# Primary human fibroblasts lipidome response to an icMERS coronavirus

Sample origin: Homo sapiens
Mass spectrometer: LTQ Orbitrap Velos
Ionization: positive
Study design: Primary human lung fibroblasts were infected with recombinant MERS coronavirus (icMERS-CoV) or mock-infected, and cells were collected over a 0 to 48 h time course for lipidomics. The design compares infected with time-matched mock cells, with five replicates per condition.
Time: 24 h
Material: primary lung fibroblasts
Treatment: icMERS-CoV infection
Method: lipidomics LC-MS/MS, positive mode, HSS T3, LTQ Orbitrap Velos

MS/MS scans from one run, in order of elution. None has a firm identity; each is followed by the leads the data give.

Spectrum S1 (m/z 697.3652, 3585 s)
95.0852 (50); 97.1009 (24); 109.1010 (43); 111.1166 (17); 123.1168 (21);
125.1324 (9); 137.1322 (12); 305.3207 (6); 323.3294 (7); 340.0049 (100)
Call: Low-mass fragments fit 137.1322 C10H17+, 125.1324 C9H17+, 123.1168 C9H15+, 111.1166 C8H15+, 109.1010 C8H13+, 97.1009 C7H13+, 95.0852 C7H11+.

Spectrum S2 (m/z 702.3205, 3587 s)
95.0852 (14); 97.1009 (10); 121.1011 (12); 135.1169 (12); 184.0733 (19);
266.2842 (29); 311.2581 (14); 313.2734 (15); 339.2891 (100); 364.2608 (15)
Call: Candidate ion formulas, none certain: C47H44NO5+ (100% of fragment height). Low-mass fragments fit 135.1169 C10H15+, 121.1011 C9H13+, 97.1009 C7H13+, 95.0852 C7H11+.

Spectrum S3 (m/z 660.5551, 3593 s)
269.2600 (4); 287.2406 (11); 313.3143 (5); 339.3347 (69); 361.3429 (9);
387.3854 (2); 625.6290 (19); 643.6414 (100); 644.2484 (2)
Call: Composition C41H74NO5+; not identified further. A better scan would help confirm this. Some main peaks are unassigned, so the spectrum may be mixed.

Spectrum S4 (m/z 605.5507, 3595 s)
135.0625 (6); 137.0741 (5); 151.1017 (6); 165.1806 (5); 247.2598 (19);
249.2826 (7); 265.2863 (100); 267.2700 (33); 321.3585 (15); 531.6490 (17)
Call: Composition C39H73O4+; not identified further. A better scan would help confirm this.

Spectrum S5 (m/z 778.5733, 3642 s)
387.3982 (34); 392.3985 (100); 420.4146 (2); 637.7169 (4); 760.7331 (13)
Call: Tentative composition C45H81NO7P+.

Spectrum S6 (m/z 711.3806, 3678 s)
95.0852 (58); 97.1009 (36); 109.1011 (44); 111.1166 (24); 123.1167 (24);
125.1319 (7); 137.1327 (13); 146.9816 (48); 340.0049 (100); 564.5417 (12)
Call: Low-mass fragments fit 137.1327 C10H17+, 125.1319 C9H17+, 123.1167 C9H15+, 111.1166 C8H15+, 109.1011 C8H13+, 97.1009 C7H13+, 95.0852 C7H11+.

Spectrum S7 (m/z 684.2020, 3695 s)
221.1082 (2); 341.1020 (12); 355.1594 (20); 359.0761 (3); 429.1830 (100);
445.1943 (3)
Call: Reads as siloxane background ion. A better scan would help confirm this.

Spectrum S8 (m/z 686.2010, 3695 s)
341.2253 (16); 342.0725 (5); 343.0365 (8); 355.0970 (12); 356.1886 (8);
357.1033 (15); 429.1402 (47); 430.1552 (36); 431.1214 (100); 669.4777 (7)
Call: Reads as siloxane background ion. A better scan would help confirm this.
